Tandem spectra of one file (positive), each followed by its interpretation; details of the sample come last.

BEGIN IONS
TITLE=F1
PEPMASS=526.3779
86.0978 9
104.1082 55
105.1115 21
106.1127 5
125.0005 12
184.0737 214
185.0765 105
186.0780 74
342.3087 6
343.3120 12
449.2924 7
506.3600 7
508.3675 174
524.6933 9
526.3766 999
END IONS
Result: Tentative composition C26H55NO7P+. The selected precursor is its M+2 isotope peak. RT = 2.3 min

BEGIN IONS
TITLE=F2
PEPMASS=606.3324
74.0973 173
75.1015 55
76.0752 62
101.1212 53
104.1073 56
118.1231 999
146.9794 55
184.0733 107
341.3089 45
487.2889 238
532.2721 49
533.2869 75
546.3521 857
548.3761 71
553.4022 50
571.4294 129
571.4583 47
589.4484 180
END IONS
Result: Low-mass fragments fit 118.1231 C6H16NO+, 104.1073 C5H14NO+, 76.0752 C3H10NO+, 74.0973 C4H12N+. RT = 2.1 min

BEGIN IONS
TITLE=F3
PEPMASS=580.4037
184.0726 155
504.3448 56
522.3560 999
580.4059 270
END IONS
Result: The ion is C27H59NNaO10+. This ion alone may not settle the call. Some main peaks are unassigned, so the spectrum may be mixed. RT = 1.6 min

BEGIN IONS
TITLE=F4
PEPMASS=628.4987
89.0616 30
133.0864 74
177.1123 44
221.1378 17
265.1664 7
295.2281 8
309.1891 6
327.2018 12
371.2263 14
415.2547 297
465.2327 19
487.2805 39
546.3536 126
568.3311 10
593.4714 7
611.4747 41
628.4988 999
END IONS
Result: Likely formula C32H66O10 ([M+NH4]+, ion C32H70NO10+). Class: Organooxygen compounds. RT = 2.2 min.
Ranked candidates for C32H66O10 [M+NH4]+: CCCCCCCCCCCCCCOCCOCCOCCOCCOCCOCCOCCOCCOCCO (0.44); CCCCCCCCCCCCC(C)OCCOCCOCCOCCOCCOCCOCCOCCOCCO (in silico) (0.03); other (0.53)
Annotated peaks: 628.4988 = precursor; 611.4747 = C32H67O10+ loss of NH3; 415.2547 = C18H39O10+; 327.2018 = C14H31O8+; 221.1378 = C10H21O5+; 177.1123 = C8H17O4+; 133.0864 = C6H13O3+

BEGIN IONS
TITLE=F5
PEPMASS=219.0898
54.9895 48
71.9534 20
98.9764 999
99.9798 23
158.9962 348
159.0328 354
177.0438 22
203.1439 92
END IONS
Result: Reads as metal adduct ion. RT = 0.1 min

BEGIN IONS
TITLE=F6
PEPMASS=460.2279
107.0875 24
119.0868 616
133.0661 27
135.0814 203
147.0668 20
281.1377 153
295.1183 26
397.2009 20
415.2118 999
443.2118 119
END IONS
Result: Tentative formulas, best first: C23H35NNaO7+ (88% of fragment height); C18H39NO10P+ (84% of fragment height). Low-mass fragments fit 135.0814 C9H11O+, 119.0868 C9H11+. RT = 0.8 min

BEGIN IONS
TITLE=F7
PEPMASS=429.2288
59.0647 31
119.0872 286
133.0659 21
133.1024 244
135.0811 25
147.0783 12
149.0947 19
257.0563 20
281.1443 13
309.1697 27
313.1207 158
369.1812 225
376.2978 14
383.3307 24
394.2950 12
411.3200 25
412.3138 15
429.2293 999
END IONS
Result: Low-mass fragments fit 135.0811 C9H11O+, 133.1024 C10H13+. RT = 0.8 min

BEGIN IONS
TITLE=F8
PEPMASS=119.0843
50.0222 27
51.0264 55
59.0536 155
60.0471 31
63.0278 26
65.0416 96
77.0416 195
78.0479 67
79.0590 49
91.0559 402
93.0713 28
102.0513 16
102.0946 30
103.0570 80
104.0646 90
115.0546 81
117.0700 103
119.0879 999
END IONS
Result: Low-mass fragments fit 117.0700 C9H9+. RT = 0.7 min

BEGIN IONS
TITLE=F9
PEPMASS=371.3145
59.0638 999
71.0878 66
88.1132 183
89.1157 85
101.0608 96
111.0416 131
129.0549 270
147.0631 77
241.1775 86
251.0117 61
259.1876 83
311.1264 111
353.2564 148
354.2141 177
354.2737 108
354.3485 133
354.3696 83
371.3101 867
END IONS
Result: Tentative composition C22H43O4+. This spectrum alone may not be enough to confirm it. RT = 0.2 min

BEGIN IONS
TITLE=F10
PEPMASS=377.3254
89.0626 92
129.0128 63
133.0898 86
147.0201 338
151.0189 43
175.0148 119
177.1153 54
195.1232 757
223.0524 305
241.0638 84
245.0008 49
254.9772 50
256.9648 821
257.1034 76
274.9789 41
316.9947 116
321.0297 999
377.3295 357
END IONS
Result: Tentative composition C21H45O5+. RT = 2.1 min

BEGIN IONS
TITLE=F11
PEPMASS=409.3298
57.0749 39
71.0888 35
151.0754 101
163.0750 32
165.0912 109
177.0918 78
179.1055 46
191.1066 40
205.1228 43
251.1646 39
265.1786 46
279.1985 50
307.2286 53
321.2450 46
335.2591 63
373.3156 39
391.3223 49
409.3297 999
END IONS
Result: Tentative formulas, best first: C25H45O4+ (64% of fragment height). Assuming C25H45O4+: peaks explained: 391.3223 C25H43O3+, 335.2591 C21H35O3+, 321.2450 C20H33O3+, 307.2286 C19H31O3+, 251.1646 C15H23O3+, 205.1228 C13H17O2+, 191.1066 C12H15O2+, 177.0918 C11H13O2+, 165.0912 C10H13O2+, 163.0750 C10H11O2+, 151.0754 C9H11O2+. RT = 2.0 min

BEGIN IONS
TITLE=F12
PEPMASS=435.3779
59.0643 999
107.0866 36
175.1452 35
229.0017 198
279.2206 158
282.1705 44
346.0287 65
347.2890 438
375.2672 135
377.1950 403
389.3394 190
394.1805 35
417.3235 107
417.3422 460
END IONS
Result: Tentative composition C23H51N2O5+. This ion alone may not settle the call. RT = 2.2 min

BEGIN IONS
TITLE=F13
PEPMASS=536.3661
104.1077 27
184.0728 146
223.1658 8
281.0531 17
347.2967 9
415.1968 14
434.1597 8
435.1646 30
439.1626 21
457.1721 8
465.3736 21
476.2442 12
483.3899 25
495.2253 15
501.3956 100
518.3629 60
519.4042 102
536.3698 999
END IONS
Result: Low-mass fragments fit 104.1077 C5H14NO+. Possible markers: 104.1077 (choline). RT = 2.0 min

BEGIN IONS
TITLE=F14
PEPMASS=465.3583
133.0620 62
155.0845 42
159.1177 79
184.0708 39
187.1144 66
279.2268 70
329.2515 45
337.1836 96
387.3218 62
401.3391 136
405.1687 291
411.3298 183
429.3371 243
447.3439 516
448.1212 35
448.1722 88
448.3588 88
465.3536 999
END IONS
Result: Losses from the precursor: 2 H2O to 429.3371, 3 H2O to 411.3298. Low-mass fragments fit 159.1177 C12H15+. RT = 1.1 min

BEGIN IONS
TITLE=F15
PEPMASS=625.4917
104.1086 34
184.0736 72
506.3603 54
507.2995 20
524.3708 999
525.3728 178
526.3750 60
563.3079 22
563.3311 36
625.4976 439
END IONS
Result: Tentative formulas, best first: C32H70N2O7P+ (43% of fragment height). RT = 2.3 min

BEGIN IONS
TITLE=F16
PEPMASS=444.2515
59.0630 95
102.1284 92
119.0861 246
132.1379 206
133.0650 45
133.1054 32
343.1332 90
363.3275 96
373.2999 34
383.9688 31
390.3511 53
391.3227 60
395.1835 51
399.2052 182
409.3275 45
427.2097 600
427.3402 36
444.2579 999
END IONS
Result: Low-mass fragments fit 132.1379 C7H18NO+, 119.0861 C9H11+, 102.1284 C6H16N+. RT = 1.0 min

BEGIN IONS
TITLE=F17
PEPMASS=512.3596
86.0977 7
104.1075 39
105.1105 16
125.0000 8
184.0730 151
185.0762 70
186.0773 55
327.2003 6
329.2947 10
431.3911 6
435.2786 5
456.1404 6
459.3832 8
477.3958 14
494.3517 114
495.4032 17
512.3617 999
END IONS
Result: Losses from the precursor: H2O to 494.3517. Low-mass fragments fit 104.1075 C5H14NO+. Possible markers: 104.1075 (choline). RT = 2.0 min

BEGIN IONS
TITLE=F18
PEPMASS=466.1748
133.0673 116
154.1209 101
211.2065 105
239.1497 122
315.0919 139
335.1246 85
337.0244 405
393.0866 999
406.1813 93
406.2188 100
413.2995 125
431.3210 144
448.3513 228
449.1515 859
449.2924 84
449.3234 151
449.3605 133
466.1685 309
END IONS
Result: Losses from the precursor: NH3 to 449.1515. RT = 1.0 min

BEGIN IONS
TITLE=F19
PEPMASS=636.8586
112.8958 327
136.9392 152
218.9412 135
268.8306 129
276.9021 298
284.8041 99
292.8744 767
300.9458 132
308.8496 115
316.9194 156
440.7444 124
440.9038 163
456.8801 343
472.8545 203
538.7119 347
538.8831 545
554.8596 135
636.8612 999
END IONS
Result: Reads as inorganic or metal-containing ion. RT = 0.4 min

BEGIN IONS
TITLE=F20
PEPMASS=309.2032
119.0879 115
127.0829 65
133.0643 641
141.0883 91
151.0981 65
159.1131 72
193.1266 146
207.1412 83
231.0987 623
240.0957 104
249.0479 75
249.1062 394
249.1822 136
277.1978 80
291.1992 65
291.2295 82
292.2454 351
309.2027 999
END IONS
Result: Losses from the precursor: C2H4O2 to 249.1822. RT = 1.1 min

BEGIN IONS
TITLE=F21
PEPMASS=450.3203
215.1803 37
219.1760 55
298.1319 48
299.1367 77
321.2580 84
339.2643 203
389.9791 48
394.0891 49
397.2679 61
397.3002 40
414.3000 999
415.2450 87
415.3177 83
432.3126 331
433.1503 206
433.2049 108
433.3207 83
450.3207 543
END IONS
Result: [M+H]+ of C26H43NO5; probably glycodeoxycholic acid, CC(CCC(=O)NCC(=O)O)C1CCC2C3CCC4CC(O)CCC4(C)C3CC(O)C12C or a near isomer. Class: Steroids and steroid derivatives. RT = 0.5 min.
Ranked candidates for C26H43NO5 [M+H]+: glycodeoxycholic acid, CC(CCC(=O)NCC(=O)O)C1CCC2C3CCC4CC(O)CCC4(C)C3CC(O)C12C (0.38); Glycohyodeoxycholic acid, CC(CCC(=O)NCC(=O)O)C1CCC2C3CC(O)C4CC(O)CCC4(C)C3CCC12C (0.04); other (0.58)
Annotated peaks: 450.3207 = precursor; 432.3126 = C26H42NO4+ loss of H2O; 414.3000 = C26H40NO3+ loss of 2 H2O; 321.2580 = C24H33+; 219.1760 = C15H23O+

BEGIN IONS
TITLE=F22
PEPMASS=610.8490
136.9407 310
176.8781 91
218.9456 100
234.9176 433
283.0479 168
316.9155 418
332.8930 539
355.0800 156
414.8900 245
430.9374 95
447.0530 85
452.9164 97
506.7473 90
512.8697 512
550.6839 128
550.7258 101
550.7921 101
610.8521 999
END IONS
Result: Reads as inorganic or metal-containing ion. RT = 0.4 min

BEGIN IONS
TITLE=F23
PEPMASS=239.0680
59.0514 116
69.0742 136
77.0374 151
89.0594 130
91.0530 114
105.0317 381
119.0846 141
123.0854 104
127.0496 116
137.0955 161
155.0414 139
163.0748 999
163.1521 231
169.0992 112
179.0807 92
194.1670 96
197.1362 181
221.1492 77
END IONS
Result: Low-mass fragments fit 89.0594 C4H9O2+. RT = 1.1 min

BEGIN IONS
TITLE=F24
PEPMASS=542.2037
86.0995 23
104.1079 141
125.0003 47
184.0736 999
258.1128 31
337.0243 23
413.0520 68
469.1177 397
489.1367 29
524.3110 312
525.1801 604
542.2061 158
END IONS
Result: Tentative formulas, best first: C32H29N3NaO4+ (80% of fragment height); C23H37NNaO10S+ (80% of fragment height). Losses from the precursor: NH3 to 525.1801. Low-mass fragments fit 104.1079 C5H14NO+. RT = 0.9 min

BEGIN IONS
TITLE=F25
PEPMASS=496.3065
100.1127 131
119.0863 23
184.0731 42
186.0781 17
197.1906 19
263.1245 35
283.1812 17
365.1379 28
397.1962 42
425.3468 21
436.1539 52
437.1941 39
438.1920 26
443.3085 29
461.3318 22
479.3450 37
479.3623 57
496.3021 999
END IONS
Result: Low-mass fragments fit 119.0863 C9H11+, 100.1127 C6H14N+. RT = 0.9 min

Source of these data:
Run type: pooled QC
Data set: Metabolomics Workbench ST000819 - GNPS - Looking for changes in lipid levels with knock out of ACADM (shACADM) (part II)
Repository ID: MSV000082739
